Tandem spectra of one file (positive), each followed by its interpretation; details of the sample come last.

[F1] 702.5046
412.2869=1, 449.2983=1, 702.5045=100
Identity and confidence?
Best ion formula, uncertain: C38H73NO8P+. This scan alone may not settle the call. Retention 9.1 min.

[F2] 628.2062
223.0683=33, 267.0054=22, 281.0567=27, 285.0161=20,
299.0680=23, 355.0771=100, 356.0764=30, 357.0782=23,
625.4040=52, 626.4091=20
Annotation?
Reads as siloxane background ion. Retention 8.8 min.

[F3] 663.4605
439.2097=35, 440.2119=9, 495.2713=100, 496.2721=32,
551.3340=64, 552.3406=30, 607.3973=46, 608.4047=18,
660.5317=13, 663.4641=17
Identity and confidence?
Mass differences fit C4H8 to 607.3973. Tentative formulas, best first: C35H68O9P+ (59% of fragment height). The first would be C35H67O9P as [M+H]+. Under C35H68O9P+: main product ions: 607.3973 C31H60O9P+, 551.3340 C27H52O9P+, 495.2713 C23H44O9P+, 439.2097 C19H36O9P+. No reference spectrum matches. Retention 10.9 min.

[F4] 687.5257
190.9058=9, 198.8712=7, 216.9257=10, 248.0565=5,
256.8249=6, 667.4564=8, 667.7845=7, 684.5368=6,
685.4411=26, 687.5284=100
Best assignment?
Reads as inorganic or metal-containing ion. Retention 10.5 min.

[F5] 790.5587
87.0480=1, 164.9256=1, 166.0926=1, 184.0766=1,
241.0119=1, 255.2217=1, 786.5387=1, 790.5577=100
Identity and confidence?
Best ion formula, uncertain: C42H81NO10P+. This scan alone may not settle the call. Retention 9.0 min.

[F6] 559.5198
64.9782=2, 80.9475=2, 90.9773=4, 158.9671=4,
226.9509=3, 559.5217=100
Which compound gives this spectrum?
Reads as inorganic or metal-containing ion. This scan alone may not settle the call. Retention 11.8 min.

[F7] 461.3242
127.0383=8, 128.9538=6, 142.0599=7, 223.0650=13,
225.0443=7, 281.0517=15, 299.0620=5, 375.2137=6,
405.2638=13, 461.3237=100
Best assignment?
No formula scored well. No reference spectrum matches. Retention 7.6 min.

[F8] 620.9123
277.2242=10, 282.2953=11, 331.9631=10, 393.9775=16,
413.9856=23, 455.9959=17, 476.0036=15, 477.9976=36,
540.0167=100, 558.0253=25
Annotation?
Reads as inorganic or metal-containing ion. Retention 8.9 min.

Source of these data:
Species: Homo sapiens
Acquired on: maXis
Preparation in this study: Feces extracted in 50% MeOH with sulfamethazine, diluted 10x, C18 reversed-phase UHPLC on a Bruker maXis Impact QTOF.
Treatment: with buffer
Clinical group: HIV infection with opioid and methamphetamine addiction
Material: feces
Method: C18 RP-UHPLC, Bruker maXis Impact
Extract: 50% methanol
Title: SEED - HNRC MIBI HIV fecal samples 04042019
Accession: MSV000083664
